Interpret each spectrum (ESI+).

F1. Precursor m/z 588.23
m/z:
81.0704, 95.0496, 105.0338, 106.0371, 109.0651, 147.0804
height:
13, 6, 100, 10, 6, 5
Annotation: By mass alone: 109.0651 C7H9O+, 95.0496 C6H7O+, 81.0704 C6H9+. RT = 6.4 min

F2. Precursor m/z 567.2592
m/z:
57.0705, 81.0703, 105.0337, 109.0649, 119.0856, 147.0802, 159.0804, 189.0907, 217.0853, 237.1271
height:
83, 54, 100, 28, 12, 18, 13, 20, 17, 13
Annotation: By mass alone: 147.0802 C10H11O+, 119.0856 C9H11+, 109.0649 C7H9O+, 81.0703 C6H9+. RT = 6.5 min

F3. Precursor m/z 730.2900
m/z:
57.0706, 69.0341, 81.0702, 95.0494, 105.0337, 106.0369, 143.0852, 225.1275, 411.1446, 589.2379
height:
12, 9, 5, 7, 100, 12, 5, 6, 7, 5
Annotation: By mass alone: 95.0494 C6H7O+, 81.0702 C6H9+, 69.0341 C4H5O+. RT = 6.5 min

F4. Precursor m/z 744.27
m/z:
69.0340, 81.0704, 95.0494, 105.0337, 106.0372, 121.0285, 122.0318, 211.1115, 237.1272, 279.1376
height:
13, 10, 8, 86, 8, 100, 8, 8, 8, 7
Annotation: By mass alone: 95.0494 C6H7O+, 81.0704 C6H9+, 69.0340 C4H5O+. RT = 6.5 min

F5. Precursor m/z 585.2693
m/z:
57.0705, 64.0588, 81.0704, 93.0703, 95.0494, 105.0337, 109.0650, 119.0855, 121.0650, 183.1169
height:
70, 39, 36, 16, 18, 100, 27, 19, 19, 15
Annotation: By mass alone: 121.0650 C8H9O+, 119.0855 C9H11+, 109.0650 C7H9O+, 95.0494 C6H7O+, 93.0703 C7H9+, 81.0704 C6H9+, 57.0705 C4H9+. RT = 6.5 min

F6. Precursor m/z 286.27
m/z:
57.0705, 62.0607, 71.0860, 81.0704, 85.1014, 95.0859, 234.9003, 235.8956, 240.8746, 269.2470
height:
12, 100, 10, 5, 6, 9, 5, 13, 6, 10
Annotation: By mass alone: 85.1014 C6H13+, 81.0704 C6H9+, 71.0860 C5H11+, 62.0607 C2H8NO+, 57.0705 C4H9+. RT = 6.5 min

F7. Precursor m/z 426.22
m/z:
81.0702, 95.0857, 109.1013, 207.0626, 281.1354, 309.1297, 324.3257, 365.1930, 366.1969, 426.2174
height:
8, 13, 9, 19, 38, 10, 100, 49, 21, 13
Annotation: By mass alone: 109.1013 C8H13+, 95.0857 C7H11+, 81.0702 C6H9+. RT = 6.6 min

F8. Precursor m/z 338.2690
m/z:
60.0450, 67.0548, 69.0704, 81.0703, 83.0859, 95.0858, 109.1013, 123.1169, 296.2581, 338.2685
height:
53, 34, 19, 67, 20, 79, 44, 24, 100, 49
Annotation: By mass alone: 109.1013 C8H13+, 95.0858 C7H11+, 83.0859 C6H11+, 81.0703 C6H9+, 69.0704 C5H9+, 67.0548 C5H7+. RT = 6.6 min

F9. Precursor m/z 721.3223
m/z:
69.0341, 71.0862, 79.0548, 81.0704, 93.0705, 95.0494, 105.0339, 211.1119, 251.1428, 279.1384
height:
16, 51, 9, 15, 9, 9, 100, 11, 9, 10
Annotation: By mass alone: 95.0494 C6H7O+, 93.0705 C7H9+, 81.0704 C6H9+, 79.0548 C6H7+, 71.0862 C5H11+, 69.0341 C4H5O+. RT = 6.8 min

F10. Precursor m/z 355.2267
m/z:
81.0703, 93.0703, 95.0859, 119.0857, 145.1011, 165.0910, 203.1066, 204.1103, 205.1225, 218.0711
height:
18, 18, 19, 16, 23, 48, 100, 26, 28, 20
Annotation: By mass alone: 119.0857 C9H11+, 95.0859 C7H11+, 93.0703 C7H9+, 81.0703 C6H9+. RT = 6.9 min

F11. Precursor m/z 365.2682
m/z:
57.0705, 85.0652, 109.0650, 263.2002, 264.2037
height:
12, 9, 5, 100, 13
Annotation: By mass alone: 109.0650 C7H9O+, 85.0652 C5H9O+. RT = 7.0 min

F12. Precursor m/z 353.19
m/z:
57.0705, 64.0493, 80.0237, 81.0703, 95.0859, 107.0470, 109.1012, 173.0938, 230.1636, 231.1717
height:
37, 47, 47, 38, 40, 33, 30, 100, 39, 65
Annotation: By mass alone: 109.1012 C8H13+, 95.0859 C7H11+, 81.0703 C6H9+. RT = 7.1 min

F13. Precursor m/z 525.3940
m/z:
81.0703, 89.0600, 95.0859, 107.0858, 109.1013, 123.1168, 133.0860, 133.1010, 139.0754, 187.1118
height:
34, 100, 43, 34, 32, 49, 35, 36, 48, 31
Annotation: By mass alone: 109.1013 C8H13+, 107.0858 C8H11+, 95.0859 C7H11+, 89.0600 C4H9O2+, 81.0703 C6H9+. Commonly read as 89.0600 (polyethylene glycol unit), though other structures fit. RT = 7.3 min

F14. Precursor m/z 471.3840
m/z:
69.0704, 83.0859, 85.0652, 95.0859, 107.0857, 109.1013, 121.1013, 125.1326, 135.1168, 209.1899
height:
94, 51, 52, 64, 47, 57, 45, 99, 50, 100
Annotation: By mass alone: 125.1326 C9H17+, 109.1013 C8H13+, 107.0857 C8H11+, 95.0859 C7H11+, 85.0652 C5H9O+, 83.0859 C6H11+, 69.0704 C5H9+. RT = 7.4 min

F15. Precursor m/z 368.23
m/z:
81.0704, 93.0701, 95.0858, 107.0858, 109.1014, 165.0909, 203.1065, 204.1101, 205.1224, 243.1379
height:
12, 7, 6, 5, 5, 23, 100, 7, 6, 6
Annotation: By mass alone: 109.1014 C8H13+, 107.0858 C8H11+, 95.0858 C7H11+, 93.0701 C7H9+, 81.0704 C6H9+. RT = 7.4 min

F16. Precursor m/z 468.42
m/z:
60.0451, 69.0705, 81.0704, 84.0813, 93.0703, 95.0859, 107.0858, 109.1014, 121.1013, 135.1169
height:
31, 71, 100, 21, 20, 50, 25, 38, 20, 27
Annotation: By mass alone: 109.1014 C8H13+, 107.0858 C8H11+, 95.0859 C7H11+, 93.0703 C7H9+, 84.0813 C5H10N+, 81.0704 C6H9+, 69.0705 C5H9+. Commonly read as 84.0813 (lysine or pipecolate immonium), though other structures fit. RT = 7.4 min

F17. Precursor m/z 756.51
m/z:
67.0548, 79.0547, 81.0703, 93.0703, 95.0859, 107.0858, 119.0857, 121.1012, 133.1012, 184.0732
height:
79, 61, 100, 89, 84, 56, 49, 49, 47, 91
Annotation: By mass alone: 119.0857 C9H11+, 107.0858 C8H11+, 95.0859 C7H11+, 93.0703 C7H9+, 81.0703 C6H9+, 79.0547 C6H7+, 67.0548 C5H7+. RT = 7.5 min

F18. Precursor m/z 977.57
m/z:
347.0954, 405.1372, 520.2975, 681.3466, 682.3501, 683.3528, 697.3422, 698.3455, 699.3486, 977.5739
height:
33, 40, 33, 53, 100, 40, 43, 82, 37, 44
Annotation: Unknown. RT = 7.5 min

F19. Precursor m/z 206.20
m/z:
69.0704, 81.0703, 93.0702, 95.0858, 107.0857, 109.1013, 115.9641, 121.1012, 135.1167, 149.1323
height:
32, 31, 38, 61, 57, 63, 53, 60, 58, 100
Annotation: Unassigned. RT = 7.5 min

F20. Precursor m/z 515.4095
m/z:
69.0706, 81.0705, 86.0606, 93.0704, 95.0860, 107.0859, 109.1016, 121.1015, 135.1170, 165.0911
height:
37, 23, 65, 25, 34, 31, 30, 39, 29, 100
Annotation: By mass alone: 109.1016 C8H13+, 107.0859 C8H11+, 95.0860 C7H11+, 93.0704 C7H9+, 86.0606 C4H8NO+, 81.0705 C6H9+. RT = 7.5 min

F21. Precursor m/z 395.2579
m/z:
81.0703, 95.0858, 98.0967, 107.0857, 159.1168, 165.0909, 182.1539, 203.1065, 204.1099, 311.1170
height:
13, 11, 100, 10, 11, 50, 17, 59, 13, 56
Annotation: By mass alone: 159.1168 C12H15+, 107.0857 C8H11+, 98.0967 C6H12N+, 95.0858 C7H11+, 81.0703 C6H9+. RT = 7.6 min

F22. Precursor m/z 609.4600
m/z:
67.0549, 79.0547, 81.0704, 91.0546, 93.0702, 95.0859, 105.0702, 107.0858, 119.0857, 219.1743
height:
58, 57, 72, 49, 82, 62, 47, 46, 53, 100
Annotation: By mass alone: 119.0857 C9H11+, 107.0858 C8H11+, 105.0702 C8H9+, 95.0859 C7H11+, 93.0702 C7H9+, 91.0546 C7H7+, 81.0704 C6H9+, 79.0547 C6H7+, 67.0549 C5H7+. Commonly read as 91.0546 (benzyl or tropylium), though other structures fit. RT = 7.6 min

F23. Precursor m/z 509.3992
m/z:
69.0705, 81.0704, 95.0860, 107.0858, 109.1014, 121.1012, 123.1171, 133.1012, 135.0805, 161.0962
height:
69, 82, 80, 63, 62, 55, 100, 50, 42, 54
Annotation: By mass alone: 135.0805 C9H11O+, 109.1014 C8H13+, 107.0858 C8H11+, 95.0860 C7H11+, 81.0704 C6H9+, 69.0705 C5H9+. RT = 7.7 min

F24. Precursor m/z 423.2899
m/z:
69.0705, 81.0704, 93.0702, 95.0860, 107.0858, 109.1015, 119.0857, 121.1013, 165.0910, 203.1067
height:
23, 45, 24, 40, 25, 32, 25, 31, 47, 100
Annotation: By mass alone: 119.0857 C9H11+, 109.1015 C8H13+, 107.0858 C8H11+, 95.0860 C7H11+, 93.0702 C7H9+, 81.0704 C6H9+, 69.0705 C5H9+. RT = 7.9 min

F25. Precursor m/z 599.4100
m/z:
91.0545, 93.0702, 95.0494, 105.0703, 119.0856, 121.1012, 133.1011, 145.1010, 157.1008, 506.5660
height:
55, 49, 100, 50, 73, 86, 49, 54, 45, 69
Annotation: By mass alone: 119.0856 C9H11+, 105.0703 C8H9+, 95.0494 C6H7O+, 93.0702 C7H9+, 91.0545 C7H7+. Commonly read as 91.0545 (benzyl or tropylium), though other structures fit. RT = 8.1 min

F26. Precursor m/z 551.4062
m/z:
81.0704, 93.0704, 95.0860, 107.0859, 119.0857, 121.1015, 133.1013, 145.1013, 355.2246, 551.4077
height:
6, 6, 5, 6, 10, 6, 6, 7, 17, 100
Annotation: By mass alone: 119.0857 C9H11+, 107.0859 C8H11+, 95.0860 C7H11+, 93.0704 C7H9+, 81.0704 C6H9+. RT = 8.1 min

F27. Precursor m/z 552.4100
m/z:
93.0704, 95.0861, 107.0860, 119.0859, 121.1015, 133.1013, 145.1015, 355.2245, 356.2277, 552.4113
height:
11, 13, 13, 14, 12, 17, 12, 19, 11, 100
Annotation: By mass alone: 119.0859 C9H11+, 107.0860 C8H11+, 95.0861 C7H11+, 93.0704 C7H9+. RT = 8.1 min

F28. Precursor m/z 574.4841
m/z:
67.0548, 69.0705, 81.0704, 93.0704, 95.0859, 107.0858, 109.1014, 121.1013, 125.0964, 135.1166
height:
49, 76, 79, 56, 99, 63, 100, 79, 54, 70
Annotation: By mass alone: 125.0964 C8H13O+, 109.1014 C8H13+, 107.0858 C8H11+, 95.0859 C7H11+, 93.0704 C7H9+, 81.0704 C6H9+, 67.0548 C5H7+. RT = 8.1 min

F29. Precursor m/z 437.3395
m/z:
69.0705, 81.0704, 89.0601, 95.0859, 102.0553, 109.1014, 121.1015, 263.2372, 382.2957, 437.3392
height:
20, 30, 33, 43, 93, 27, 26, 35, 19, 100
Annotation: By mass alone: 109.1014 C8H13+, 102.0553 C4H8NO2+, 95.0859 C7H11+, 89.0601 C4H9O2+, 81.0704 C6H9+. Commonly read as 89.0601 (polyethylene glycol unit), though other structures fit. RT = 8.1 min

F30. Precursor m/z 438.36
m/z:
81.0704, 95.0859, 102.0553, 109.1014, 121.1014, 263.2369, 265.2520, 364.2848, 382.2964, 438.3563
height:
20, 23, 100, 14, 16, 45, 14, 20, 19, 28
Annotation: By mass alone: 109.1014 C8H13+, 102.0553 C4H8NO2+, 95.0859 C7H11+, 81.0704 C6H9+. RT = 8.1 min

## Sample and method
Species: Euphorbiaceae
Instrument: Q-Exactive Plus
Preparation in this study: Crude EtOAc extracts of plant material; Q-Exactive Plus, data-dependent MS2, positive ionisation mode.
Material: plant crude extract
Extract: ethyl acetate
Setting: New Caledonia
Method: Q-Exactive Plus, ddMS2, positive mode
Data set: New Caledonian Euphorbiaceae part1
Keywords: euphorbiaceae, new-caledonia
